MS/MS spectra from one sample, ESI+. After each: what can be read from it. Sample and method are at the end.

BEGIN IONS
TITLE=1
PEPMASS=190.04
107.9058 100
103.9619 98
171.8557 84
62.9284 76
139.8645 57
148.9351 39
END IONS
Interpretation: Reads as inorganic or metal-containing ion. A better scan would help confirm this. (p = 0.78). RT 19.3 min.

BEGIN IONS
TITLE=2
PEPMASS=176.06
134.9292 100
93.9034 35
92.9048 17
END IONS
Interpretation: Reads as inorganic or metal-containing ion. A better scan would help confirm this. (p = 0.78). RT 19.3 min.

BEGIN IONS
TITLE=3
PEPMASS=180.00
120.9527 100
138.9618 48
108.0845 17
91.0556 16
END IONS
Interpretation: Reads as inorganic or metal-containing ion. A better scan would help confirm this. (p = 0.78). RT 19.3 min.

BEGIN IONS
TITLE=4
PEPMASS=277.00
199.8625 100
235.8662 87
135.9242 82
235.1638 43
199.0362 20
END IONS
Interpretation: Reads as inorganic or metal-containing ion. A better scan would help confirm this. (p = 0.78). RT 19.3 min.

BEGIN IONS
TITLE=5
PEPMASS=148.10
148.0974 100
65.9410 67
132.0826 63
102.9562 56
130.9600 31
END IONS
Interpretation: Reads as inorganic or metal-containing ion. A better scan would help confirm this. (p = 0.78). RT 19.4 min.

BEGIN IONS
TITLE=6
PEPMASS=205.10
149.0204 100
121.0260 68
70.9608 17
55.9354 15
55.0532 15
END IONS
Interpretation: Reads as inorganic or metal-containing ion. A better scan would help confirm this. (p = 0.78). RT 19.4 min.

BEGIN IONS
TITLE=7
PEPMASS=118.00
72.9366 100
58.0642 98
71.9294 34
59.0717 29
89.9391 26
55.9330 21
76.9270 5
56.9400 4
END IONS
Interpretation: Reads as inorganic or metal-containing ion. (p = 0.80). RT 19.4 min.

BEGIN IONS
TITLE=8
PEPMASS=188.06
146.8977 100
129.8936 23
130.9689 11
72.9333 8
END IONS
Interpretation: Reads as inorganic or metal-containing ion. A better scan would help confirm this. (p = 0.78). RT 19.3 min.

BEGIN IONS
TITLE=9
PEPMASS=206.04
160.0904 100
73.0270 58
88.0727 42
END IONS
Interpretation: Reads as inorganic or metal-containing ion. A better scan would help confirm this. (p = 0.78). RT 19.3 min.

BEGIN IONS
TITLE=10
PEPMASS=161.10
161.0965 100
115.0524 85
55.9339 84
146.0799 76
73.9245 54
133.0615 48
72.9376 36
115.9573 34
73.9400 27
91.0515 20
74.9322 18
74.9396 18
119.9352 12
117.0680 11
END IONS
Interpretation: Reads as inorganic or metal-containing ion. A better scan would help confirm this. (p = 0.78) The spectrum may be mixed. RT 19.4 min.

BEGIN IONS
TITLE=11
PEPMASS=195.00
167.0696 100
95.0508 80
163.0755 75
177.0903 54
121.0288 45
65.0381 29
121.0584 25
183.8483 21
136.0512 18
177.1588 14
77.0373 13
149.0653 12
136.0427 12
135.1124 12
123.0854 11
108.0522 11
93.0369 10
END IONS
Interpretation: No confident formula. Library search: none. RT 19.3 min.

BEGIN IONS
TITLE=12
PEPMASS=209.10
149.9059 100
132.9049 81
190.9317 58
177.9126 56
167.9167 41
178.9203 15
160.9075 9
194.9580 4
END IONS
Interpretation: Reads as inorganic or metal-containing ion. (p = 0.80). RT 19.3 min.

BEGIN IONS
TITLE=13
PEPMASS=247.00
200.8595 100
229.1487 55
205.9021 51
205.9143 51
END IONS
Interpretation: Reads as inorganic or metal-containing ion. A better scan would help confirm this. (p = 0.78). RT 19.3 min.

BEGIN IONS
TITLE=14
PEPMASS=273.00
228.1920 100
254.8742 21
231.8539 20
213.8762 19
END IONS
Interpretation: Reads as inorganic or metal-containing ion. A better scan would help confirm this. (p = 0.78). RT 19.3 min.

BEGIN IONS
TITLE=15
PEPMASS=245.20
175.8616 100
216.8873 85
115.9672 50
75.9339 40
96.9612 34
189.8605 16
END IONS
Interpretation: Reads as inorganic or metal-containing ion. A better scan would help confirm this. (p = 0.78). RT 19.3 min.

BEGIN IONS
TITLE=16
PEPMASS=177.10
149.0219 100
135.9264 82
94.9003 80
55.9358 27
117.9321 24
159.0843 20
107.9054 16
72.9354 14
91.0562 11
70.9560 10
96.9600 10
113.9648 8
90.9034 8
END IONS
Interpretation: Reads as inorganic or metal-containing ion. A better scan would help confirm this. (p = 0.78). RT 19.4 min.

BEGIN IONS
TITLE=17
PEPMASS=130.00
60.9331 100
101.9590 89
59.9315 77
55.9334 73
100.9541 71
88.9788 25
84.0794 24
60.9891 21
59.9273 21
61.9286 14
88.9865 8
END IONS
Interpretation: Reads as inorganic or metal-containing ion. (p = 0.80). RT 19.3 min.

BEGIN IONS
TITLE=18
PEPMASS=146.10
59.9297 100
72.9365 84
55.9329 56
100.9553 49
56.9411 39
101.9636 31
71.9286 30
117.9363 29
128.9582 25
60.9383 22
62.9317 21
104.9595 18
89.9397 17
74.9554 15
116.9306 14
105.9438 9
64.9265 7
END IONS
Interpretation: Reads as inorganic or metal-containing ion. (p = 0.80). RT 19.4 min.

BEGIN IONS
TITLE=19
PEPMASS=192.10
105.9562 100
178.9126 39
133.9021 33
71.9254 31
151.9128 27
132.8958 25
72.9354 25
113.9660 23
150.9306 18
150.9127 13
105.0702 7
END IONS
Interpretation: Reads as inorganic or metal-containing ion. A better scan would help confirm this. (p = 0.78). RT 19.4 min.

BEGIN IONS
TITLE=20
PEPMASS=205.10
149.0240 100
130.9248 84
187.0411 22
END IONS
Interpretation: Reads as inorganic or metal-containing ion. A better scan would help confirm this. (p = 0.78). RT 19.3 min.

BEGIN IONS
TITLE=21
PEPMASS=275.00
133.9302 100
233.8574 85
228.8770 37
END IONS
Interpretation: Reads as inorganic or metal-containing ion. (p = 0.80). RT 19.3 min.

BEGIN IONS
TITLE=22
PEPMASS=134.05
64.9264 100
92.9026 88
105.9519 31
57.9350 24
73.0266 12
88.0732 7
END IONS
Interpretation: Reads as inorganic or metal-containing ion. (p = 0.80). RT 19.4 min.

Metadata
Organism or sample type: Mus musculus
Mass spectrometer: ABI Sciex 5600 TripleTOF
Genotype: Ahr heterozygous (Ahr+/-)
Material: serum
Treatment: none (chow diet)
This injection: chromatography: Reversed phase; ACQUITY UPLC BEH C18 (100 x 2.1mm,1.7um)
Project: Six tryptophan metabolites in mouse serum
